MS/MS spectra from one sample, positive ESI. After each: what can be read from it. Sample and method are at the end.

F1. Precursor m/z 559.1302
1. 73.0153 (I=23)
2. 207.0141 (I=22)
3. 223.0473 (I=85)
4. 224.0500 (I=49)
5. 225.0285 (I=101)
6. 226.0319 (I=23)
7. 227.0238 (I=82)
8. 284.9979 (I=52)
9. 286.0004 (I=30)
10. 286.9976 (I=53)
11. 299.0478 (I=67)
12. 300.0483 (I=30)
13. 301.0498 (I=122)
14. 355.0604 (I=41)
15. 356.0615 (I=46) [C18H15ClN3OS+]
16. 357.0573 (I=118)
17. 358.0610 (I=34)
18. 559.1298 (I=999) [C26H25ClN6NaO3S+ (precursor)]
Annotation: Tentative composition C26H25ClN6NaO3S+. This scan alone may not settle the call. Confidence 0.69. Eluted at 6.3 min.
Chance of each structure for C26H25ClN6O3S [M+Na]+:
N#CCCN(C1CCCC1)S(=O)(=O)c1ccc(Nc2ncc3c(n2)-c2ccc(Cl)cc2NC(=O)C3)cc1 (0.08)
[C-]#[N+]CCN(C1CCCC1)S(=O)(=O)c1ccc(Nc2ncc3c(n2)-c2ccc(Cl)cc2NC(=O)C3)cc1 (0.03)
none of these (0.89)

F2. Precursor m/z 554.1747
1. 73.0130 (I=118)
2. 207.0136 (I=89)
3. 223.0464 (I=587)
4. 224.0494 (I=168)
5. 225.0266 (I=488)
6. 226.0288 (I=147)
7. 266.9851 (I=170)
8. 281.0369 (I=212)
9. 282.0395 (I=88)
10. 284.9982 (I=386)
11. 285.9998 (I=158)
12. 299.0500 (I=623)
13. 300.0494 (I=176)
14. 301.0483 (I=88) [C14H10ClN4O2+]
15. 355.0618 (I=999)
16. 356.0620 (I=250) [C18H15ClN3OS+]
17. 357.0624 (I=166) [C16H12ClN5O3+•]
18. 371.0933 (I=125)
Annotation: Tentative composition C26H29ClN7O3S+. This ion alone may not settle the call. Confidence 0.56. Eluted at 6.3 min.

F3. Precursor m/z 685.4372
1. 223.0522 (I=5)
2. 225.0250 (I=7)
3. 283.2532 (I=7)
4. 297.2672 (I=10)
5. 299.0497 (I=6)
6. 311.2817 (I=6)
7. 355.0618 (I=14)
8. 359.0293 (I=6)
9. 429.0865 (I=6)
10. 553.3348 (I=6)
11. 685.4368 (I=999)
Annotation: Tentative composition C42H63NaO4P+. This ion alone may not settle the call. Eluted at 6.3 min.

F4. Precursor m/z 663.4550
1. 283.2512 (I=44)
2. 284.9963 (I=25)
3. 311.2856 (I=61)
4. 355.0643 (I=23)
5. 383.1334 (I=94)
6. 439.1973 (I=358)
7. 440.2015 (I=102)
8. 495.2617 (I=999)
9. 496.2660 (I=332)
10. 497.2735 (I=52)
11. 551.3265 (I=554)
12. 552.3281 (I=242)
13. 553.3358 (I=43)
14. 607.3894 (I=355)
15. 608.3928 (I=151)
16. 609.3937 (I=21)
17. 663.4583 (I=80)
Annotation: The ion is C42H64O4P+. This scan alone may not settle the call. Eluted at 6.3 min.

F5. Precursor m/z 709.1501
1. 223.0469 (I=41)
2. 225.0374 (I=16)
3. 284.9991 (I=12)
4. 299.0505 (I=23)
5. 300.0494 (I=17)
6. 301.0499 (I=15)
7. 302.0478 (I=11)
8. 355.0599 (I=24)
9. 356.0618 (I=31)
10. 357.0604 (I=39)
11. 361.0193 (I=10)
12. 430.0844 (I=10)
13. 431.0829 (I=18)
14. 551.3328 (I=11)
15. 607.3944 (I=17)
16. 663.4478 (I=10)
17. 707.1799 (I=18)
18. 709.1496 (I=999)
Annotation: Ranked ion formulas (unconfirmed): C31H30N2NaO16+ 0.65. If right, neutral C31H30N2O16, [M+Na]+. Assuming C31H30N2NaO16+: fragments: 431.0829 C17H19O13+, 361.0193 C16H9O10+, 357.0604 C18H13O8+, 356.0618 C14H14NO10+, 302.0478 C9H13NNaO9+, 300.0494 C15H10NO6+, 299.0505 C11H11N2O8+, 284.9991 C9H5N2O9+, 225.0374 C8H10NaO6+, 223.0469 C11H8N2NaO2+. Eluted at 6.3 min.

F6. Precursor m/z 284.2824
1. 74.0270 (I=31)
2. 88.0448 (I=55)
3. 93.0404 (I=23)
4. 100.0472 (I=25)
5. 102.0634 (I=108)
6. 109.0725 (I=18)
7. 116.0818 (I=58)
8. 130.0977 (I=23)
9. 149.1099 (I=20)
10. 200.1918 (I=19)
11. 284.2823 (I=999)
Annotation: Unassigned. Eluted at 6.4 min.

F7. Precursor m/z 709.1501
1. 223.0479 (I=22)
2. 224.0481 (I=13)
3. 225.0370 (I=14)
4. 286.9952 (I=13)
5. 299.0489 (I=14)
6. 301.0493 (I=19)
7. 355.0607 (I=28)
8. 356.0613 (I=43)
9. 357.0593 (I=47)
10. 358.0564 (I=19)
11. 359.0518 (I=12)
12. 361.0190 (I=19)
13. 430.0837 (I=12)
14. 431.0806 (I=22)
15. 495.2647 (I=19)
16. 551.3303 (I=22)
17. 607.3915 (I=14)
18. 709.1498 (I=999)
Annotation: Ranked ion formulas (unconfirmed): C31H30N2NaO16+ 0.74. If right, neutral C31H30N2O16, [M+Na]+. Assuming C31H30N2NaO16+: peaks explained: 361.0190 C16H9O10+, 358.0564 C17H12NO8+, 356.0613 C14H14NO10+, 225.0370 C8H10NaO6+, 223.0479 C11H8N2NaO2+. Eluted at 6.4 min.

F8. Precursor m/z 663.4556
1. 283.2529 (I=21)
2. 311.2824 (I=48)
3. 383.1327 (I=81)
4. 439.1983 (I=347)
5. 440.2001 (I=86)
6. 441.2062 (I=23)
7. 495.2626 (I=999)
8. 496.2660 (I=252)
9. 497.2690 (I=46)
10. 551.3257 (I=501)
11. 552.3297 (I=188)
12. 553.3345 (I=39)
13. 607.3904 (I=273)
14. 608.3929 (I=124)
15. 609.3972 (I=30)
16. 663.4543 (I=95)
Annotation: The ion is C42H64O4P+. This scan alone may not settle the call. Eluted at 6.4 min.

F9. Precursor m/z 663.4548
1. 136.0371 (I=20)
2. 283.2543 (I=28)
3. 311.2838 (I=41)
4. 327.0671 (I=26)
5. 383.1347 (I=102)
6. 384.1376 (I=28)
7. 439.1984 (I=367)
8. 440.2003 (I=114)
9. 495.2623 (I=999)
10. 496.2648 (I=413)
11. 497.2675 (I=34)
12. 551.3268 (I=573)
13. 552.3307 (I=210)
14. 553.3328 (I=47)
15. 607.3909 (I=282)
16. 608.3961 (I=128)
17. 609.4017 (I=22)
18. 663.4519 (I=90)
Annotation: The ion is C42H64O4P+. This scan alone may not settle the call. Eluted at 6.4 min.

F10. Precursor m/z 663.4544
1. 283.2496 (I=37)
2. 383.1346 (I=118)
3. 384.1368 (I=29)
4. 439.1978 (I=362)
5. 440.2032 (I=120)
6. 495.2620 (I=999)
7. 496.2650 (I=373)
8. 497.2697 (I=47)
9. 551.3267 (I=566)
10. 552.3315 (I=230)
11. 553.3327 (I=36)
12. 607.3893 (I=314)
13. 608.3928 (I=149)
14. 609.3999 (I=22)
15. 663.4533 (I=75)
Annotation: The ion is C42H64O4P+. This scan alone may not settle the call. Eluted at 6.5 min.

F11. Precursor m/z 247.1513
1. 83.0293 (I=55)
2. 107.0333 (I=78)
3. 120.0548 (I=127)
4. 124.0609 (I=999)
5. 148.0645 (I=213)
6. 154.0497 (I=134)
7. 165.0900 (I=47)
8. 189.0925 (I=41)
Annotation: No annotation. Eluted at 6.5 min.

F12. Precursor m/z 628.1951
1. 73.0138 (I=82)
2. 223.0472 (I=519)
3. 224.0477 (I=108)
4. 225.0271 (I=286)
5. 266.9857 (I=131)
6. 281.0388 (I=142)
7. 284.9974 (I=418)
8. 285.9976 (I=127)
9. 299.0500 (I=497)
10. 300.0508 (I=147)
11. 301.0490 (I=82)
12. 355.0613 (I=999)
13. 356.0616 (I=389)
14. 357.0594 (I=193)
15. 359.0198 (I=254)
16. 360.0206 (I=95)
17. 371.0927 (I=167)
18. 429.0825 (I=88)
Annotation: Ranked ion formulas (unconfirmed): C31H35NO11P+ 0.14. Eluted at 6.5 min.

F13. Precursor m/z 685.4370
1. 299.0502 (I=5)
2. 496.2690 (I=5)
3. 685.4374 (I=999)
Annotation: Tentative composition C42H63NaO4P+. This ion alone may not settle the call. Eluted at 6.6 min.

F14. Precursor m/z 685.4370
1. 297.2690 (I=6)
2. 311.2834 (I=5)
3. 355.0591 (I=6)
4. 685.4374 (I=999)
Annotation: Tentative composition C42H63NaO4P+. This scan alone may not settle the call. Confidence 0.76. Eluted at 6.7 min.

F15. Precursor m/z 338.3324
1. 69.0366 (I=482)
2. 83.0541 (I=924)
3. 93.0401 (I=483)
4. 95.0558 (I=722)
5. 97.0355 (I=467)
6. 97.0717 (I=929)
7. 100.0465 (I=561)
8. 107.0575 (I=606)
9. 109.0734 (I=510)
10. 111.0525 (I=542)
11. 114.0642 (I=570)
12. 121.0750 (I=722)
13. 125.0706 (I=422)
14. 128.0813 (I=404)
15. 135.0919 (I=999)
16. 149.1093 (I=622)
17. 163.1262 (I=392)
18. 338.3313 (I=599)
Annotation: Unknown. Eluted at 6.8 min.

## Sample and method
MS platform: impact HD
This injection: run type: pooled QC
Project: Human Skin Microbiome Isolates
Repository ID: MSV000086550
